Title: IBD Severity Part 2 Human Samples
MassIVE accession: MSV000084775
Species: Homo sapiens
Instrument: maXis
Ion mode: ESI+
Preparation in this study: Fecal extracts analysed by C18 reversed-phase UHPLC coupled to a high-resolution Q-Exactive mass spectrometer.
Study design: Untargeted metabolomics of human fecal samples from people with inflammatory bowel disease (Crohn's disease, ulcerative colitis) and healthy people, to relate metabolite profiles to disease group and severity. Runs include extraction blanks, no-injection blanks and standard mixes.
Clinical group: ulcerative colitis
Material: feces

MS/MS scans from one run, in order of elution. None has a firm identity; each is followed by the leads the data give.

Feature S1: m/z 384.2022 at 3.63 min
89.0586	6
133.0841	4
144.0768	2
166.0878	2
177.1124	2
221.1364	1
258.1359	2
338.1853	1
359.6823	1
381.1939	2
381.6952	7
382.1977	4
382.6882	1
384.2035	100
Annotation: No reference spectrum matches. No formula scored well. By mass alone: 89.0586 C4H9O2+. Commonly read as 89.0586 (polyethylene glycol unit), though other structures fit.

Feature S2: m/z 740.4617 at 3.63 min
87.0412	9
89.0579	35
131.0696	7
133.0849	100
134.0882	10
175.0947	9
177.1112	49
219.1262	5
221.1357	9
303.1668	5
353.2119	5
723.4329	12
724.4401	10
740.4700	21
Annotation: Tentatively HO-PEG16-OH, OCCOCCOCCOCCOCCOCCOCCOCCOCCOCCOCCOCCOCCOCCOCCOCCO (C32H66O17, [M+NH4]+). Class: Organooxygen compounds. Estimated probability 0.67.
Structure candidates for C32H66O17 [M+NH4]+, most likely first: HO-PEG16-OH, OCCOCCOCCOCCOCCOCCOCCOCCOCCOCCOCCOCCOCCOCCOCCOCCO (0.67) | none of these (0.33)
Annotated peaks: 723.4329 C32H67O17+ | 353.2119 C16H33O8+ | 221.1357 C10H21O5+ | 177.1112 C8H17O4+ | 175.0947 C8H15O4+ | 133.0849 C6H13O3+ | 131.0696 C6H11O3+ | 89.0579 C4H9O2+

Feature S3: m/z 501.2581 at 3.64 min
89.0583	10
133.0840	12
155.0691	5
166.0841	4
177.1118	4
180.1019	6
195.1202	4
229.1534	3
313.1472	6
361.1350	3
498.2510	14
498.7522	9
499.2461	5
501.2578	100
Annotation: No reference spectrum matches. No formula scored well. By mass alone: 89.0583 C4H9O2+. Commonly read as 89.0583 (polyethylene glycol unit), though other structures fit.

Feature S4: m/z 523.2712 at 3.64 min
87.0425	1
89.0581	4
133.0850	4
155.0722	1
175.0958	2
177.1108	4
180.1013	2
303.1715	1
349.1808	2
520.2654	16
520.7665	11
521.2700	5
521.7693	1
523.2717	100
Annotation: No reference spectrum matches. No formula scored well. By mass alone: 89.0581 C4H9O2+, 87.0425 C4H7O2+. Commonly read as 89.0581 (polyethylene glycol unit), though other structures fit.

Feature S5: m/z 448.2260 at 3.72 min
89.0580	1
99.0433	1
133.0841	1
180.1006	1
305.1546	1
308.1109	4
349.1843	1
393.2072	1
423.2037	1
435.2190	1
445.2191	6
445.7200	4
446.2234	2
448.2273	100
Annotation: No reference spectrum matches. No formula scored well. By mass alone: 89.0580 C4H9O2+. Commonly read as 89.0580 (polyethylene glycol unit), though other structures fit.

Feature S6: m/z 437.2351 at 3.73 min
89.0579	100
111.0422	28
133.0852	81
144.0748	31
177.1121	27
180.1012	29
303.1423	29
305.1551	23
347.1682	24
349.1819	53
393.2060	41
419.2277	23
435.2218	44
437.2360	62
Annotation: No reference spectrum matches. No formula scored well. By mass alone: 133.0852 C6H13O3+, 89.0579 C4H9O2+. Commonly read as 133.0852 (polyethylene glycol unit), 89.0579 (polyethylene glycol unit), though other structures fit.

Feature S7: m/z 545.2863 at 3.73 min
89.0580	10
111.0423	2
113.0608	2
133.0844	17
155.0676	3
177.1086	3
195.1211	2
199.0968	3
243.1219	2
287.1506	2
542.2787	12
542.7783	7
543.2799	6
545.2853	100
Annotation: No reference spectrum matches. No formula scored well. By mass alone: 89.0580 C4H9O2+. Commonly read as 89.0580 (polyethylene glycol unit), though other structures fit.

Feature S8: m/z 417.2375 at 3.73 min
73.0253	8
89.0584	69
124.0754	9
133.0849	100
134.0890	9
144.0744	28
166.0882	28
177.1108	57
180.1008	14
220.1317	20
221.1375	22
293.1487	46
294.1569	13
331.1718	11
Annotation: Likely magnesium adduct ion: MgC13H37N4O9+. Estimated probability 0.59.

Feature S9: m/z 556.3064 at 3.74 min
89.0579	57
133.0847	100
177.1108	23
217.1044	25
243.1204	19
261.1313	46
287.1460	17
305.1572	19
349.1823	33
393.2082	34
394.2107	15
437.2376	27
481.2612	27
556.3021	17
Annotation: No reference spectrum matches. Tentative formulas, best first: C28H46NO10+ (93% of fragment height). By mass alone: 89.0579 C4H9O2+. Commonly read as 89.0579 (polyethylene glycol unit), though other structures fit.

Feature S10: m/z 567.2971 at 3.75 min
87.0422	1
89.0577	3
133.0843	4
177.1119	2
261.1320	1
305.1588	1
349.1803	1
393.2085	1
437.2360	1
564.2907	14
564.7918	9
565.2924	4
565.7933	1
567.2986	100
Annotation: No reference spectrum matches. No formula scored well. By mass alone: 89.0577 C4H9O2+, 87.0422 C4H7O2+. Commonly read as 89.0577 (polyethylene glycol unit), though other structures fit.

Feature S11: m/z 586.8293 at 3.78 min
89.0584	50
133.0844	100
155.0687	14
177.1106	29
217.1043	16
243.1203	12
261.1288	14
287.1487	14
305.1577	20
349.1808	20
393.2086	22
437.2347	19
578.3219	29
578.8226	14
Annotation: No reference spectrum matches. No formula scored well. By mass alone: 89.0584 C4H9O2+. Commonly read as 89.0584 (polyethylene glycol unit), though other structures fit.

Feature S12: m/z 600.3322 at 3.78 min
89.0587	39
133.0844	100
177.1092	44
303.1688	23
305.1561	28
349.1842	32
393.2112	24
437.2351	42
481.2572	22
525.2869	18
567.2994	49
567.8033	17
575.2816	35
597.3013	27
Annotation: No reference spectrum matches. Tentative formulas, best first: C30H50NO11+ (77% of fragment height). By mass alone: 89.0587 C4H9O2+. Commonly read as 89.0587 (polyethylene glycol unit), though other structures fit.

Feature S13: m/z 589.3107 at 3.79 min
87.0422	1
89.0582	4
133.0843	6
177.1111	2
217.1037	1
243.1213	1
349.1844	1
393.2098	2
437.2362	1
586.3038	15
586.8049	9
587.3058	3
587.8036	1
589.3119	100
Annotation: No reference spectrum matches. No formula scored well. By mass alone: 89.0582 C4H9O2+, 87.0422 C4H7O2+. Commonly read as 89.0582 (polyethylene glycol unit), though other structures fit.

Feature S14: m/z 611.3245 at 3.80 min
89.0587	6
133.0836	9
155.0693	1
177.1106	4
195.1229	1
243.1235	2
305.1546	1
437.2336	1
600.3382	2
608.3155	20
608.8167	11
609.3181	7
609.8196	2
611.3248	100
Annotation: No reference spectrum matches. No formula scored well. By mass alone: 155.0693 C8H11O3+, 89.0587 C4H9O2+. Commonly read as 89.0587 (polyethylene glycol unit), though other structures fit.

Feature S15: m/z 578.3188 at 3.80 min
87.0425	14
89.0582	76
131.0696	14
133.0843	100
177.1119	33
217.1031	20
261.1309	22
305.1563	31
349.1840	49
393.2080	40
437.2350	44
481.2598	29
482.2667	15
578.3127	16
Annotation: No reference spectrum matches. No formula scored well. By mass alone: 131.0696 C6H11O3+, 89.0582 C4H9O2+, 87.0425 C4H7O2+. Commonly read as 89.0582 (polyethylene glycol unit), though other structures fit.

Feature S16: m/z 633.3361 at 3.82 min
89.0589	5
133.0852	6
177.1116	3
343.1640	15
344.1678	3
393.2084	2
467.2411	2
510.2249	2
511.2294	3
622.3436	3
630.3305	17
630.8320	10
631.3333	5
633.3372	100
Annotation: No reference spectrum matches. No formula scored well. By mass alone: 133.0852 C6H13O3+, 89.0589 C4H9O2+. Commonly read as 133.0852 (polyethylene glycol unit), 89.0589 (polyethylene glycol unit), though other structures fit.

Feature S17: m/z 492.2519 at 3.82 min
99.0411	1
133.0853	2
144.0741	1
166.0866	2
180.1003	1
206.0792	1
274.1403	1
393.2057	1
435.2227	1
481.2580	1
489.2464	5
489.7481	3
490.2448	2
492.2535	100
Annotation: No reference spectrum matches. No formula scored well. By mass alone: 144.0741 C5H10N3O2+, 133.0853 C6H13O3+. Commonly read as 133.0853 (polyethylene glycol unit), though other structures fit.

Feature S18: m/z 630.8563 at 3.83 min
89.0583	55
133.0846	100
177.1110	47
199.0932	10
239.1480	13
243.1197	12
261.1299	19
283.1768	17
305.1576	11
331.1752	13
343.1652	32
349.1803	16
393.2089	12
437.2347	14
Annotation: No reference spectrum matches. No formula scored well. By mass alone: 89.0583 C4H9O2+. Commonly read as 89.0583 (polyethylene glycol unit), though other structures fit.

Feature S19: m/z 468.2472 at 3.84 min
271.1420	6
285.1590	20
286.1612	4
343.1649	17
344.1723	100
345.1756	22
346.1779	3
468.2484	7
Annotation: Tentative composition C26H34N3O5+. This scan alone may not settle the call. Estimated probability 0.72.
Annotated peaks: 468.2484 C26H34N3O5+ (precursor) | 343.1649 C24H23O2+ | 271.1420 C16H19N2O2+

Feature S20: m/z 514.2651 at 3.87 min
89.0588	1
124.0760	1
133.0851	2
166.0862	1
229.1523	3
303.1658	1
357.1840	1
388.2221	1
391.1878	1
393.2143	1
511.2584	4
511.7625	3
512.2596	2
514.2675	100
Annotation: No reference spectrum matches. No formula scored well. By mass alone: 89.0588 C4H9O2+. Commonly read as 89.0588 (polyethylene glycol unit), though other structures fit.

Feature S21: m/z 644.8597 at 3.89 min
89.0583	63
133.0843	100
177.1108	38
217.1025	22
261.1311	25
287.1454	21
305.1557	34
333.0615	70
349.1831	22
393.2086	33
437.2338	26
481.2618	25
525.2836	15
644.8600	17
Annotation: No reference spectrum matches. No formula scored well. By mass alone: 89.0583 C4H9O2+. Commonly read as 89.0583 (polyethylene glycol unit), though other structures fit.

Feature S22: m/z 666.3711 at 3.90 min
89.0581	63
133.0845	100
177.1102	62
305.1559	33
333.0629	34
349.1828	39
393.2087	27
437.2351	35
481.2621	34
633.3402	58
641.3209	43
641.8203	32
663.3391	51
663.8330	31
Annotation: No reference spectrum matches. No formula scored well. By mass alone: 89.0581 C4H9O2+. Commonly read as 89.0581 (polyethylene glycol unit), though other structures fit.

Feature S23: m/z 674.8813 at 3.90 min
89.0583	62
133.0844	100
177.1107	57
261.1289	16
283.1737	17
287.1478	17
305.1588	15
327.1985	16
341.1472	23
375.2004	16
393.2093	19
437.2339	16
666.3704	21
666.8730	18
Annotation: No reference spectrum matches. No formula scored well. By mass alone: 89.0583 C4H9O2+. Commonly read as 89.0583 (polyethylene glycol unit), though other structures fit.

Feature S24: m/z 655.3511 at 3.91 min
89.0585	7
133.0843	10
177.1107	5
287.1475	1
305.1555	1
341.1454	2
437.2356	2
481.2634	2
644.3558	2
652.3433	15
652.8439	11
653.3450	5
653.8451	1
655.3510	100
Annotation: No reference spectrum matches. No formula scored well. By mass alone: 89.0585 C4H9O2+. Commonly read as 89.0585 (polyethylene glycol unit), though other structures fit.

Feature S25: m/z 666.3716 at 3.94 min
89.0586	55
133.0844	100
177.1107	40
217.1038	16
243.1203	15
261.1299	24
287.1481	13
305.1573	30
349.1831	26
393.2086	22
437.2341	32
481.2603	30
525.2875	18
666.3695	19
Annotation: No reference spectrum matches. No formula scored well. By mass alone: 89.0586 C4H9O2+. Commonly read as 89.0586 (polyethylene glycol unit), though other structures fit.

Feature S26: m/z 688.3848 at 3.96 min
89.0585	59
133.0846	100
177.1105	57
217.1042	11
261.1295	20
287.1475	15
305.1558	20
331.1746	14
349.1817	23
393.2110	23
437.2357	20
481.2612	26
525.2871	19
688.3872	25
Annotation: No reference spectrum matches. Tentative formulas, best first: C34H58NO13+ (97% of fragment height). By mass alone: 89.0585 C4H9O2+. Commonly read as 89.0585 (polyethylene glycol unit), though other structures fit.

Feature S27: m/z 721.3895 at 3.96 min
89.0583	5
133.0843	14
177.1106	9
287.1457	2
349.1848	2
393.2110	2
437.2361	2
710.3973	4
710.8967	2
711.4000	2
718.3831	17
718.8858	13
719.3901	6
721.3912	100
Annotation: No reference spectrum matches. No formula scored well. By mass alone: 89.0583 C4H9O2+. Commonly read as 89.0583 (polyethylene glycol unit), though other structures fit.

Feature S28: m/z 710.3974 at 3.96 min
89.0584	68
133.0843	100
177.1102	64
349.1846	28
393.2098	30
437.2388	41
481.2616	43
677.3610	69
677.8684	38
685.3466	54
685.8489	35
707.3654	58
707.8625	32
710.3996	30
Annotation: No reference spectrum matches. No formula scored well. By mass alone: 89.0584 C4H9O2+. Commonly read as 89.0584 (polyethylene glycol unit), though other structures fit.

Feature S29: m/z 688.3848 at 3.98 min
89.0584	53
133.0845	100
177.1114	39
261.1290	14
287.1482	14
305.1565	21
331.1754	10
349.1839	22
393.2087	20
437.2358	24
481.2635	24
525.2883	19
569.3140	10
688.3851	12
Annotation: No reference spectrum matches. Tentative formulas, best first: C34H58NO13+ (97% of fragment height). By mass alone: 89.0584 C4H9O2+. Commonly read as 89.0584 (polyethylene glycol unit), though other structures fit.
